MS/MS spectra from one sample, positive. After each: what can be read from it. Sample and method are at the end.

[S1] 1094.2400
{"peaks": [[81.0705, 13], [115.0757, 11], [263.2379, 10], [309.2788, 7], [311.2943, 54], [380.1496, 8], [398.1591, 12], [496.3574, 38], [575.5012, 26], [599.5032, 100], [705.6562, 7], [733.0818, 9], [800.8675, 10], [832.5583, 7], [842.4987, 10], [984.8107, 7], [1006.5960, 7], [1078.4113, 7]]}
By mass alone: 115.0757 C6H11O2+, 81.0705 C6H9+. Elutes at 60.7 min.

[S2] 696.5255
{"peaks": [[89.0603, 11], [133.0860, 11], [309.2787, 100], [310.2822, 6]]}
Tentatively CCCCCCCCC=CCCCCCCCC(=O)OCCOCCOCCOCCOCCOCCOCCOCCOCCO or a related isomer (C36H70O11, [M+NH4]+). Elutes at 60.4 min.
Chance of each structure for C36H70O11 [M+NH4]+: 0.64 CCCCCCCCC=CCCCCCCCC(=O)OCCOCCOCCOCCOCCOCCOCCOCCOCCO; 0.36 not listed
Peak formulas, by exact mass: 89.0603 C4H9O2+; 133.0860 C6H13O3+; 309.2787 C20H37O2+

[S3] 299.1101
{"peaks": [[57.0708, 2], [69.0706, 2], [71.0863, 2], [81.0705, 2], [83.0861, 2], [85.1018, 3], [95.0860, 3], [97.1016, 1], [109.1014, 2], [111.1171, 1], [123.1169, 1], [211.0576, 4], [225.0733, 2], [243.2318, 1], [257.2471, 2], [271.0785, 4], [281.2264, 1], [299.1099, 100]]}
Losses from the precursor: C2H4 to 271.0785. Ranked ion formulas (unconfirmed): C18H19O2S+ (score 0.78, explains 88%); C12H20NaO7+ (score 0.17, explains 88%). If C18H19O2S+: fragments: 271.0785 C16H15O2S+, 225.0733 C15H13S+, 211.0576 C14H11S+, 109.1014 C8H13+, 97.1016 C7H13+, 95.0860 C7H11+, 85.1018 C6H13+, 83.0861 C6H11+, 81.0705 C6H9+, 71.0863 C5H11+, 69.0706 C5H9+, 57.0708 C4H9+. Elutes at 60.7 min.

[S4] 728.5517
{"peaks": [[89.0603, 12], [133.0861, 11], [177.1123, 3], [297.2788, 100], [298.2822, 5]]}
Ion C37H78NO12+, likely [M+NH4]+ of C37H74O12; structure open. Elutes at 60.2 min.
Chance of each structure for C37H74O12 [M+NH4]+: 0.19 CCCCCCCCCCCCCCCCC(=O)OCCOCCOCCOCCOCCOCCOCCOCCOCCOCCO (in silico); 0.81 not listed
Peak formulas, by exact mass: 89.0603 C4H9O2+; 133.0861 C6H13O3+; 297.2788 C19H37O2+

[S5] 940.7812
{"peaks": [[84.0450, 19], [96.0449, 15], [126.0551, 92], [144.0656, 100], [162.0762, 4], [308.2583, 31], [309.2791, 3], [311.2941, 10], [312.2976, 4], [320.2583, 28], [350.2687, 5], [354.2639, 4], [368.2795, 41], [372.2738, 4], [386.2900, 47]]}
By mass alone: 144.0656 C6H10NO3+, 96.0449 C5H6NO+, 84.0450 C4H6NO+. Elutes at 60.6 min.

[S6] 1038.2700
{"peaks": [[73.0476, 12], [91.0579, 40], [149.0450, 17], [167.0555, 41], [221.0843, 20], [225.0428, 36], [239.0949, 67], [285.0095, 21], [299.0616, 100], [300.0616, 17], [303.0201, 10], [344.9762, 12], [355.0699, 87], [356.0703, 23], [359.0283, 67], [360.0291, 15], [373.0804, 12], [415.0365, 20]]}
Reads as siloxane background ion. Elutes at 61.3 min.

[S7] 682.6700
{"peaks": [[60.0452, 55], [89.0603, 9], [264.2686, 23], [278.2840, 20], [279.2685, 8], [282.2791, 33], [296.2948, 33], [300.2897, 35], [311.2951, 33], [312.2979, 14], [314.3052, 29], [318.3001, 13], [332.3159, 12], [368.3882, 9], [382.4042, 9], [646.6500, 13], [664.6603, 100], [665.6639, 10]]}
Ion C43H88NO4+, likely [M+H]+ of C43H87NO4; structure open. Likely class: Sphingolipids. Elutes at 60.9 min.
Peak formulas, by exact mass: 60.0452 C2H6NO+; 264.2686 C18H34N+; 278.2840 C19H36N+; 279.2685 C19H35O+; 282.2791 C18H36NO+; 296.2948 C19H38NO+; 300.2897 C18H38NO2+; 311.2951 C20H39O2+; 314.3052 C19H40NO2+; 318.3001 C18H40NO3+; 332.3159 C19H42NO3+; 368.3882 C24H50NO+; 382.4042 C25H52NO+; 646.6500 C43H84NO2+ (loss of 2 H2O); 664.6603 C43H86NO3+ (loss of H2O)

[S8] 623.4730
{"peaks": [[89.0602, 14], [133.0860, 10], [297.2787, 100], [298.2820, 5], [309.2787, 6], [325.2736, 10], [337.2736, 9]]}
Tentative composition C33H67O10+. This ion alone may not settle the call. Elutes at 60.4 min.
Peak formulas, by exact mass: 89.0602 C4H9O2+; 133.0860 C6H13O3+; 297.2787 C19H37O2+; 309.2787 C20H37O2+; 325.2736 C20H37O3+; 337.2736 C21H37O3+

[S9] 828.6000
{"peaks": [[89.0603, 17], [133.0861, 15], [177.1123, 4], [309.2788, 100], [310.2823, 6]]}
Tentatively CCCCCCCCC=CCCCCCCCC(=O)OCCOCCOCCOCCOCCOCCOCCOCCOCCOCCOCCOCCO or a related isomer (C42H82O14, [M+NH4]+). Elutes at 60.8 min.
Chance of each structure for C42H82O14 [M+NH4]+: 0.67 CCCCCCCCC=CCCCCCCCC(=O)OCCOCCOCCOCCOCCOCCOCCOCCOCCOCCOCCOCCO; 0.33 not listed
Peak formulas, by exact mass: 89.0603 C4H9O2+; 133.0861 C6H13O3+; 177.1123 C8H17O4+; 309.2788 C20H37O2+

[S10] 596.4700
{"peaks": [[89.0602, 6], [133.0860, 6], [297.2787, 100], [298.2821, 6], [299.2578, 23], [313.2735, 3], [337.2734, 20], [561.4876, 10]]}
Ion C31H66NO9+, likely [M+NH4]+ of C31H62O9; structure open. Elutes at 60.4 min.
Chance of each structure for C31H62O9 [M+NH4]+: 0.20 CCCCCCCCCCCCCCCCC(=O)OCCOCCOCCOCCOCCOCCOCCO (in silico); 0.80 not listed
Peak formulas, by exact mass: 297.2787 C19H37O2+; 299.2578 C18H35O3+

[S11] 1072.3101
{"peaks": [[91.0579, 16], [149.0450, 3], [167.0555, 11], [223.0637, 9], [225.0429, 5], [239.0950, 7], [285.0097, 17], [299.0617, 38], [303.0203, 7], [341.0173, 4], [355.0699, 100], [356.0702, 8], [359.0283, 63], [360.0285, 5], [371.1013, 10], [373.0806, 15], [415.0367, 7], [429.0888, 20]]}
Reads as siloxane background ion. Elutes at 61.0 min.

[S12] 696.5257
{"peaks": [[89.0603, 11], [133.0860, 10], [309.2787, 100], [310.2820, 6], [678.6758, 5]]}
Tentatively CCCCCCCCC=CCCCCCCCC(=O)OCCOCCOCCOCCOCCOCCOCCOCCOCCO or a related isomer (C36H70O11, [M+NH4]+). Elutes at 61.2 min.
Chance of each structure for C36H70O11 [M+NH4]+: 0.64 CCCCCCCCC=CCCCCCCCC(=O)OCCOCCOCCOCCOCCOCCOCCOCCOCCO; 0.36 not listed
Peak formulas, by exact mass: 89.0603 C4H9O2+; 133.0860 C6H13O3+; 309.2787 C20H37O2+

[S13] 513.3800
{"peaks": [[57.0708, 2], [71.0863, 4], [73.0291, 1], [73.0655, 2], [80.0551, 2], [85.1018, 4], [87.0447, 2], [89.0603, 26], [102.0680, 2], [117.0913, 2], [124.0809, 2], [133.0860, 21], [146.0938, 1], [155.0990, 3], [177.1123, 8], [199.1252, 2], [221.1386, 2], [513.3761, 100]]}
By mass alone: 117.0913 C6H13O2+, 89.0603 C4H9O2+, 87.0447 C4H7O2+, 85.1018 C6H13+, 73.0655 C4H9O+, 73.0291 C3H5O2+, 71.0863 C5H11+, 57.0708 C4H9+. Ranked ion formulas (unconfirmed): C29H53O7+ (score 0.43, explains 84%). Elutes at 60.7 min.

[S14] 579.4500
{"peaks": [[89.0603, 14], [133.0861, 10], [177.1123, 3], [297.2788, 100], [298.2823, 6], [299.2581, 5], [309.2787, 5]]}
By mass alone: 89.0603 C4H9O2+. Ranked ion formulas (unconfirmed): C30H64N2O6P+ (score 0.48, explains 88%). Elutes at 60.6 min.

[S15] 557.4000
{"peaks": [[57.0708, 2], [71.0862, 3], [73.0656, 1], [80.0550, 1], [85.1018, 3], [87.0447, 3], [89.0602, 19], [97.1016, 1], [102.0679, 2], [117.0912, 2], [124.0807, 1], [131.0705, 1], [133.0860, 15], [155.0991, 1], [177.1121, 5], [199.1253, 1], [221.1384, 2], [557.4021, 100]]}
By mass alone: 117.0912 C6H13O2+, 97.1016 C7H13+, 89.0602 C4H9O2+, 87.0447 C4H7O2+, 85.1018 C6H13+, 73.0656 C4H9O+, 71.0862 C5H11+, 57.0708 C4H9+. Elutes at 60.6 min.

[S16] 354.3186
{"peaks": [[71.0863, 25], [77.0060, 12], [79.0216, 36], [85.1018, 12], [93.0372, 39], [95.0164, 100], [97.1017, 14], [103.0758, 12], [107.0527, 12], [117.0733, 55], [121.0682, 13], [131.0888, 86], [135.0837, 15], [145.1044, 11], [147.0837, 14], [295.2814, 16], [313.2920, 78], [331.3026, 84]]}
By mass alone: 103.0758 C5H11O2+, 97.1017 C7H13+, 85.1018 C6H13+, 71.0863 C5H11+. Elutes at 60.5 min.

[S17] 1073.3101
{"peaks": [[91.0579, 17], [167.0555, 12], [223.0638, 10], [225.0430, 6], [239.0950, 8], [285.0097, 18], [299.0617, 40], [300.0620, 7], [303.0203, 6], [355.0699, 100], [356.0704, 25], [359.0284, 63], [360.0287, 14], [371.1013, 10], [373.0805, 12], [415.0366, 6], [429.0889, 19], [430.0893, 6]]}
Reads as siloxane background ion. Elutes at 61.2 min.

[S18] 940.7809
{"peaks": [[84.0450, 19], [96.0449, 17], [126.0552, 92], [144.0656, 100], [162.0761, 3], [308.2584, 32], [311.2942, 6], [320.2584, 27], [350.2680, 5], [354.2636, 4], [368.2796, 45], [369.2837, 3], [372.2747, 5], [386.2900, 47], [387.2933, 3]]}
By mass alone: 144.0656 C6H10NO3+, 126.0552 C6H8NO2+, 96.0449 C5H6NO+, 84.0450 C4H6NO+. Elutes at 61.1 min.

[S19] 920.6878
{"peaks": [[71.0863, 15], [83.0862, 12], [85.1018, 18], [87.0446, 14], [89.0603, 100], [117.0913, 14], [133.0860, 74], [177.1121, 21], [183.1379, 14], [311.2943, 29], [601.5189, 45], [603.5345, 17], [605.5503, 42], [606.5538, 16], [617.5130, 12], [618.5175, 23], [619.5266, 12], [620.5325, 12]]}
Tentative composition C46H98NO16+. This spectrum alone may not be enough to confirm it. Elutes at 61.0 min.
Chance of each structure for C46H94O16 [M+NH4]+: 0.12 CCCCCCCCCCCCCCCCOCCOCCOCCOCCOCCOCCOCCOCCOCCOCCOCCOCCOCCOCCOCCO; 0.88 not listed
Peak formulas, by exact mass: 71.0863 C5H11+; 83.0862 C6H11+; 85.1018 C6H13+; 87.0446 C4H7O2+; 89.0603 C4H9O2+; 117.0913 C6H13O2+; 133.0860 C6H13O3+; 177.1121 C8H17O4+; 183.1379 C11H19O2+; 311.2943 C20H39O2+

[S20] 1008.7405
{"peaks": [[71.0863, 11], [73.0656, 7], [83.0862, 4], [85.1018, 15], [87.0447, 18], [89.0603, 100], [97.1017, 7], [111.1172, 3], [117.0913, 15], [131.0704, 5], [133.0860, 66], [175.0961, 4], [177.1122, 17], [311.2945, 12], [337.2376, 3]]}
Tentatively CCCCCCCCCCCCCCCCOCCOCCOCCOCCOCCOCCOCCOCCOCCOCCOCCOCCOCCOCCOCCOCCOCCO or a related isomer (C50H102O18, [M+NH4]+). Elutes at 60.5 min.
Chance of each structure for C50H102O18 [M+NH4]+: 0.55 CCCCCCCCCCCCCCCCOCCOCCOCCOCCOCCOCCOCCOCCOCCOCCOCCOCCOCCOCCOCCOCCOCCO; 0.45 not listed
Peak formulas, by exact mass: 71.0863 C5H11+; 73.0656 C4H9O+; 83.0862 C6H11+; 85.1018 C6H13+; 87.0447 C4H7O2+; 89.0603 C4H9O2+; 97.1017 C7H13+; 117.0913 C6H13O2+; 131.0704 C6H11O3+; 133.0860 C6H13O3+; 177.1122 C8H17O4+; 311.2945 C20H39O2+

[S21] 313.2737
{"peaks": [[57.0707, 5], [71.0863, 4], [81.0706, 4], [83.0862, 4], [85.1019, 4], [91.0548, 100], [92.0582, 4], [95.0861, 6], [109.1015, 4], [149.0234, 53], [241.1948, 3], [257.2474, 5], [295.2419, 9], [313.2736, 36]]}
Tentatively the lipid MG 16:0 (C19H38O4, [M+H-H2O]+). Elutes at 61.5 min.
Peak formulas, by exact mass: 57.0707 C4H9+; 71.0863 C5H11+; 85.1019 C6H13+; 91.0548 C7H7+; 95.0861 C7H11+; 109.1015 C8H13+; 257.2474 C16H33O2+ (loss of C3H4O); 313.2736 C19H37O3+ precursor

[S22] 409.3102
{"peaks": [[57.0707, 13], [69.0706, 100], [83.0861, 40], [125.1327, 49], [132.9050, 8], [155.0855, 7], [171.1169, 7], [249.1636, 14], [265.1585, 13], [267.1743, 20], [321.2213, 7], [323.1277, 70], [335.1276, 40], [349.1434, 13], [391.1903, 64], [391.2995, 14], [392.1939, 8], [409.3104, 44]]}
Tentative composition C28H41O2+. This ion alone may not settle the call. Elutes at 60.3 min.
Peak formulas, by exact mass: 57.0707 C4H9+; 69.0706 C5H9+; 83.0861 C6H11+; 125.1327 C9H17+; 155.0855 C12H11+; 171.1169 C13H15+; 249.1636 C19H21+ (loss of C9H20O2); 265.1585 C19H21O+ (loss of C9H20O); 267.1743 C19H23O+ (loss of C9H18O); 321.2213 C23H29O+ (loss of C5H12O); 391.2995 C28H39O+ (loss of H2O); 409.3104 C28H41O2+ precursor

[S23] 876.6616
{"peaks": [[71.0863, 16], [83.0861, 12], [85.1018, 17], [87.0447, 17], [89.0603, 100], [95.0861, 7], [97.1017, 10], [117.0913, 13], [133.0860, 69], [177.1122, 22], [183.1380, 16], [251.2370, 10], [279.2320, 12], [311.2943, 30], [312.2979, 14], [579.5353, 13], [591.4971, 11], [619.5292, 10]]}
Ion C44H94NO15+, likely [M+NH4]+ of C44H90O15; structure open. Elutes at 61.1 min.
Chance of each structure for C44H90O15 [M+NH4]+: 0.44 CCCCCCCCCCCCCCCCOCCOCCOCCOCCOCCOCCOCCOCCOCCOCCOCCOCCOCCOCCO; 0.14 CCCCCCCCOCCOCCOCCOCCOCCOCCOCCOCCOCCOCCOCCOCCOCCOCCOCCCCCCCC; 0.42 not listed
Peak formulas, by exact mass: 71.0863 C5H11+; 83.0861 C6H11+; 85.1018 C6H13+; 87.0447 C4H7O2+; 89.0603 C4H9O2+; 95.0861 C7H11+; 97.1017 C7H13+; 117.0913 C6H13O2+; 133.0860 C6H13O3+; 177.1122 C8H17O4+; 183.1380 C11H19O2+; 251.2370 C17H31O+; 279.2320 C18H31O2+; 311.2943 C20H39O2+

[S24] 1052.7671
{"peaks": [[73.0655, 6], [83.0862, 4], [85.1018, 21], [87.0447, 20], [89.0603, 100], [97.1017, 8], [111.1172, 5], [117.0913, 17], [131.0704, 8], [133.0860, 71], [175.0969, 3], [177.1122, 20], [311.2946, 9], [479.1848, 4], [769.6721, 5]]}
Tentatively CCCCCCCCCCCCCCCCOCCOCCOCCOCCOCCOCCOCCOCCOCCOCCOCCOCCOCCOCCOCCOCCOCCOCCO or a related isomer (C52H106O19, [M+NH4]+). Elutes at 60.3 min.
Chance of each structure for C52H106O19 [M+NH4]+: 0.67 CCCCCCCCCCCCCCCCOCCOCCOCCOCCOCCOCCOCCOCCOCCOCCOCCOCCOCCOCCOCCOCCOCCOCCO; 0.33 not listed
Peak formulas, by exact mass: 73.0655 C4H9O+; 85.1018 C6H13+; 87.0447 C4H7O2+; 89.0603 C4H9O2+; 97.1017 C7H13+; 111.1172 C8H15+; 117.0913 C6H13O2+; 131.0704 C6H11O3+; 133.0860 C6H13O3+; 177.1122 C8H17O4+; 311.2946 C20H39O2+

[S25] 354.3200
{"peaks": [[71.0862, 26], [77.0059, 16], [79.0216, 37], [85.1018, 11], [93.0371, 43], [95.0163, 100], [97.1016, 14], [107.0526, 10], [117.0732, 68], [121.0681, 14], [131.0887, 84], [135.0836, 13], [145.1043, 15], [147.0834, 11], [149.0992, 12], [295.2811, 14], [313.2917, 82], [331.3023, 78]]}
By mass alone: 97.1016 C7H13+, 85.1018 C6H13+, 71.0862 C5H11+. Elutes at 61.1 min.

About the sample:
Sample origin: Aspergillus nidulans
Acquired on: Q Exactive
Preparation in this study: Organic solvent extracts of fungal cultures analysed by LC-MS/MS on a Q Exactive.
Genotype: rpdA knockdown
Extract: organic solvent extract
Strain: FGSC A4
Study: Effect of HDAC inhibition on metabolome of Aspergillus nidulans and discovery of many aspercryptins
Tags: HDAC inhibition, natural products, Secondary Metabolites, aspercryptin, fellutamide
